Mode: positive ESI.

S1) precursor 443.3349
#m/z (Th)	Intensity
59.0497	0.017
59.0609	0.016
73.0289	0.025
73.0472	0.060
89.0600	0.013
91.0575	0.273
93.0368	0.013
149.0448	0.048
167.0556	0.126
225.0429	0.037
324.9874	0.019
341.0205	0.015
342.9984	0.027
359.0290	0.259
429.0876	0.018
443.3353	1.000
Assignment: Ion formula C23H48NaO6+; adduct and structure open. Another ion of the same compound would help confirm this. Observed at 329 s.

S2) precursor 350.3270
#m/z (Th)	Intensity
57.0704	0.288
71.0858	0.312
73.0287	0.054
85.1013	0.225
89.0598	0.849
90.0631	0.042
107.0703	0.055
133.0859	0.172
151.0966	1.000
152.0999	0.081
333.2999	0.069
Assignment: [M+NH4]+ of C19H40O4; a weak lead is 2-[2-(2-tridecoxyethoxy)ethoxy]ethanol, CCCCCCCCCCCCCOCCOCCOCCO or something close to it. Likely class: Organooxygen compounds. (p = 0.59). Observed at 330 s.
Peak formulas, by exact mass: m/z 57.0704 C4H9+; m/z 71.0858 C5H11+; m/z 73.0287 C3H5O2+; m/z 85.1013 C6H13+; m/z 107.0703 C4H11O3+; m/z 151.0966 C6H15O4+; m/z 333.2999 C19H41O4+
Chance of each structure for C19H40O4 [M+NH4]+: 2-[2-(2-tridecoxyethoxy)ethoxy]ethanol, CCCCCCCCCCCCCOCCOCCOCCO (59%); 2-[2-[2-(11-methyldodecoxy)ethoxy]ethoxy]ethanol, CC(C)CCCCCCCCCCOCCOCCOCCO (7%); other (34%)

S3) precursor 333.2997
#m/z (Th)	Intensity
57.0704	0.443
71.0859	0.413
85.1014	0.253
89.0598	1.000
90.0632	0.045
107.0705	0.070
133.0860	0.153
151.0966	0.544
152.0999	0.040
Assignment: [M+H]+ of C19H40O4; a weak lead is 2-[2-(2-tridecoxyethoxy)ethoxy]ethanol, CCCCCCCCCCCCCOCCOCCOCCO or something close to it. (p = 0.65). Observed at 330 s.
Peak formulas, by exact mass: m/z 57.0704 C4H9+; m/z 71.0859 C5H11+; m/z 85.1014 C6H13+; m/z 107.0705 C4H11O3+; m/z 151.0966 C6H15O4+
Chance of each structure for C19H40O4 [M+H]+: 2-[2-(2-tridecoxyethoxy)ethoxy]ethanol, CCCCCCCCCCCCCOCCOCCOCCO (65%); 2-[2-[2-(11-methyldodecoxy)ethoxy]ethoxy]ethanol, CC(C)CCCCCCCCCCOCCOCCOCCO (4%); other (31%)

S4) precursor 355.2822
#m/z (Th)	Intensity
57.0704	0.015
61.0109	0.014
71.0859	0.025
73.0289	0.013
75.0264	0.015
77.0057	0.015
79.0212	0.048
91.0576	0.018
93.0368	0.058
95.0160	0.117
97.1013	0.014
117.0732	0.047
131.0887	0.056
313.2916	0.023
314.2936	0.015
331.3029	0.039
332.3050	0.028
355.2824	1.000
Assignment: Ion formula C19H40NaO4+; adduct and structure open. Another ion of the same compound would help confirm this. Observed at 330 s.

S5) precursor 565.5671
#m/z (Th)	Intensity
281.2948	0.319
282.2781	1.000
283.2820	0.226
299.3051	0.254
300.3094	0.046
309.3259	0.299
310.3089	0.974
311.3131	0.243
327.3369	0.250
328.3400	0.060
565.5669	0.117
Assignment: [M+H]+ of C36H72N2O2; probably N-[2-(hexadecanoylamino)ethyl]octadecanamide, CCCCCCCCCCCCCCCCCC(=O)NCCNC(=O)CCCCCCCCCCCCCCC or a near isomer. Likely class: Fatty Acyls. (p = 0.73). Observed at 330 s.
Peak formulas, by exact mass: m/z 281.2948 C18H37N2+; m/z 282.2781 C18H36NO+; m/z 299.3051 C18H39N2O+; m/z 309.3259 C20H41N2+; m/z 310.3089 C20H40NO+; m/z 327.3369 C20H43N2O+; m/z 565.5669 C36H73N2O2+ (precursor)
Chance of each structure for C36H72N2O2 [M+H]+: N-[2-(hexadecanoylamino)ethyl]octadecanamide, CCCCCCCCCCCCCCCCCC(=O)NCCNC(=O)CCCCCCCCCCCCCCC (73%); other (27%)

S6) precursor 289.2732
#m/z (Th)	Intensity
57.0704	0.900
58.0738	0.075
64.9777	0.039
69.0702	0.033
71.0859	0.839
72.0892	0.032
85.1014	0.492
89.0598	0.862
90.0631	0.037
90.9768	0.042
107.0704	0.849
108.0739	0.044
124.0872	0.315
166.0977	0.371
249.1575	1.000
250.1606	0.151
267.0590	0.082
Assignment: Likely formula C17H36O3 ([M+H]+, ion C17H37O3+). (p = 0.95). Observed at 331 s.
Peak formulas, by exact mass: m/z 57.0704 C4H9+; m/z 71.0859 C5H11+; m/z 85.1014 C6H13+; m/z 107.0704 C4H11O3+
Chance of each structure for C17H36O3 [M+H]+: 2-(2-tridecoxyethoxy)ethanol, CCCCCCCCCCCCCOCCOCCO (27%); other (73%)

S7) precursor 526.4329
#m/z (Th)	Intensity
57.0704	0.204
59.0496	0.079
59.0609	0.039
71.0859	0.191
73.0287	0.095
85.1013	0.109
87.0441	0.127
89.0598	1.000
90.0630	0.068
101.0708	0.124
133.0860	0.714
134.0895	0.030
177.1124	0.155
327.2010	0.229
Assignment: [M+NH4]+ of C27H56O8; a weak lead is CCCCCCCCCCCCCOCCOCCOCCOCCOCCOCCOCCO or something close to it. (p = 0.69). Observed at 331 s.
Peak formulas, by exact mass: m/z 57.0704 C4H9+; m/z 59.0496 C3H7O+; m/z 71.0859 C5H11+; m/z 73.0287 C3H5O2+; m/z 85.1013 C6H13+; m/z 87.0441 C4H7O2+; m/z 327.2010 C14H31O8+
Chance of each structure for C27H56O8 [M+NH4]+: CCCCCCCCCCCCCOCCOCCOCCOCCOCCOCCOCCO (69%); CC(C)CCCCCCCCCCOCCOCCOCCOCCOCCOCCOCCO (4%); other (27%)

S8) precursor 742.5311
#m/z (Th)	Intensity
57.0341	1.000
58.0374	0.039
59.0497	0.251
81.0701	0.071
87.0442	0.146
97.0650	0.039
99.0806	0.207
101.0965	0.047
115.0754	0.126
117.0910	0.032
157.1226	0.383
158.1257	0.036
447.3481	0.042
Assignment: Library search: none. Formula candidates: C44H72NO8+, score 0.09. Small ions: 87.0442 C4H7O2+, 59.0497 C3H7O+, 57.0341 C3H5O+. Observed at 332 s.

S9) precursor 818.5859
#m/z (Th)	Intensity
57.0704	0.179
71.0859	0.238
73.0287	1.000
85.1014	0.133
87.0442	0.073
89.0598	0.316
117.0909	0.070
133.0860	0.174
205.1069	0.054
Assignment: Ion formula probably C40H84NO15+. (p = 0.69). Observed at 332 s.
Peak formulas, by exact mass: m/z 57.0704 C4H9+; m/z 71.0859 C5H11+; m/z 73.0287 C3H5O2+; m/z 85.1014 C6H13+; m/z 87.0442 C4H7O2+; m/z 89.0598 C4H9O2+; m/z 117.0909 C6H13O2+; m/z 133.0860 C6H13O3+; m/z 205.1069 C9H17O5+
Chance of each structure for C40H80O15 [M+NH4]+: CCCCCCCCCCCCOCCOCCOCCOCCOCCOCCOCCOCCOCCOCCOCCOCCOCCC(=O)OC (6%); CCCCCCCCCCCCCOCCOCCOCCOCCOCCOCCOCCOCCOCCOCCOCCOCCOCCC(=O)O (4%); other (90%)

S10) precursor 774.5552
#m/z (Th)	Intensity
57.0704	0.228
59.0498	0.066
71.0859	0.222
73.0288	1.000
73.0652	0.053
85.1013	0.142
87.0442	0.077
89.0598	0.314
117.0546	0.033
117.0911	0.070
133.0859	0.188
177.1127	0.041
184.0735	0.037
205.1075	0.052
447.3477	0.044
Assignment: Ion formula probably C38H80NO14+. (p = 0.54). Observed at 333 s.
Peak formulas, by exact mass: m/z 57.0704 C4H9+; m/z 59.0498 C3H7O+; m/z 71.0859 C5H11+; m/z 73.0288 C3H5O2+; m/z 73.0652 C4H9O+; m/z 85.1013 C6H13+; m/z 87.0442 C4H7O2+; m/z 89.0598 C4H9O2+; m/z 117.0911 C6H13O2+; m/z 133.0859 C6H13O3+; m/z 177.1127 C8H17O4+; m/z 205.1075 C9H17O5+
Chance of each structure for C38H76O14 [M+NH4]+: CCCCCCCCCCCCCOCCOCCOCCOCCOCCOCCOCCOCCOCCOCCOCCOCCOC=O (in silico) (8%); CCCCCCCCCCCCCOCCOCCOCCOCCOCCOCCOCCOCCOCCOCCOCCOCCC(=O)O (4%); other (88%)

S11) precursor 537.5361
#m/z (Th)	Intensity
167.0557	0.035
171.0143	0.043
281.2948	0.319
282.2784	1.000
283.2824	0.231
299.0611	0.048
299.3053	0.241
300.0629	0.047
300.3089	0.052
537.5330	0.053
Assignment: [M+H]+ of C34H68N2O2; probably N-[2-(hexadecanoylamino)ethyl]hexadecanamide, CCCCCCCCCCCCCCCC(=O)NCCNC(=O)CCCCCCCCCCCCCCC or a near isomer. Likely class: Fatty Acyls. (p = 0.71). Observed at 333 s.
Peak formulas, by exact mass: m/z 281.2948 C18H37N2+; m/z 282.2784 C18H36NO+; m/z 299.3053 C18H39N2O+; m/z 537.5330 C34H69N2O2+ (precursor)
Chance of each structure for C34H68N2O2 [M+H]+: N-[2-(hexadecanoylamino)ethyl]hexadecanamide, CCCCCCCCCCCCCCCC(=O)NCCNC(=O)CCCCCCCCCCCCCCC (71%); 2-hexyl-N-[2-(2-hexyldecanoylamino)ethyl]decanamide, CCCCCCCCC(CCCCCC)C(=O)NCCNC(=O)C(CCCCCC)CCCCCCCC (4%); other (25%)

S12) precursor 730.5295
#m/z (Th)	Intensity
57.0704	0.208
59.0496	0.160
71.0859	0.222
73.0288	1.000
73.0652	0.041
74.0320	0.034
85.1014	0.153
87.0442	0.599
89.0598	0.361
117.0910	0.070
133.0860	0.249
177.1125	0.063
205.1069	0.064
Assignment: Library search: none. Formula: undetermined. Small ions: 89.0598 C4H9O2+, 87.0442 C4H7O2+, 85.1014 C6H13+, 73.0288 C3H5O2+, 71.0859 C5H11+, 59.0496 C3H7O+, 57.0704 C4H9+. Often a marker: 89.0598 (polyethylene glycol unit); isomers are possible. Observed at 333 s.

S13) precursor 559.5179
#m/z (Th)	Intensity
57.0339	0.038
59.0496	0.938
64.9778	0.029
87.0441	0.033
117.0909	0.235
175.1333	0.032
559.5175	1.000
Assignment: [M+Na]+ of C34H68N2O2; a weak lead is N-[2-(hexadecanoylamino)ethyl]hexadecanamide, CCCCCCCCCCCCCCCC(=O)NCCNC(=O)CCCCCCCCCCCCCCC or something close to it. Likely class: Fatty Acyls. Another ion of the same compound would help confirm this. (p = 0.68). Observed at 334 s.
Peak formulas, by exact mass: m/z 57.0339 C3H5O+; m/z 59.0496 C3H7O+; m/z 117.0909 C6H13O2+; m/z 559.5175 C34H68N2NaO2+ (precursor)

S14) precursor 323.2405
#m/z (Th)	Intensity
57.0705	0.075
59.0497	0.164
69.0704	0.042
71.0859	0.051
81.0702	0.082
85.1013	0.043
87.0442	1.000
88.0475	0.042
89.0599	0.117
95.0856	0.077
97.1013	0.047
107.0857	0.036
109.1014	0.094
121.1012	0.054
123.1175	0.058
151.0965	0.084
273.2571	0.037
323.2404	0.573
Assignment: Ion formula probably C16H35O6+. This spectrum alone may not be enough to confirm it. (p = 0.68). Observed at 335 s.
Peak formulas, by exact mass: m/z 57.0705 C4H9+; m/z 59.0497 C3H7O+; m/z 69.0704 C5H9+; m/z 71.0859 C5H11+; m/z 81.0702 C6H9+; m/z 85.1013 C6H13+; m/z 87.0442 C4H7O2+; m/z 89.0599 C4H9O2+; m/z 95.0856 C7H11+; m/z 97.1013 C7H13+; m/z 109.1014 C8H13+; m/z 121.1012 C9H13+; m/z 123.1175 C9H15+; m/z 151.0965 C6H15O4+; m/z 323.2404 C16H35O6+ (precursor)

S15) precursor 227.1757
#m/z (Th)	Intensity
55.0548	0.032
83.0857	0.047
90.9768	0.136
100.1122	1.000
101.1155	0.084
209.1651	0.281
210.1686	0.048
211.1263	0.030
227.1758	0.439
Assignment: Likely formula C12H22N2O2 ([M+H]+, ion C12H23N2O2+). (p = 0.85). Observed at 335 s.
Peak formulas, by exact mass: m/z 83.0857 C6H11+; m/z 100.1122 C6H14N+; m/z 209.1651 C12H21N2O+; m/z 227.1758 C12H23N2O2+ (precursor)
Chance of each structure for C12H22N2O2 [M+H]+: 1,8-diazacyclotetradecane-2,7-dione, O=C1CCCCC(=O)NCCCCCCN1 (57%); other (43%)

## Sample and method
Instrument: Q Exactive
Study design: Data set from a Q Exactive LC-MS/MS study of a cyclic peptide natural product, 94NPD2, which is similar to veraguamides. The runs include the sample, related fraction, blanks and a standard mix; no comparison between biological conditions is designed.
Run type: blank
Method: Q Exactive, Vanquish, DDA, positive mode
Dataset: cyclic peptide 94NPD2 - positive mode
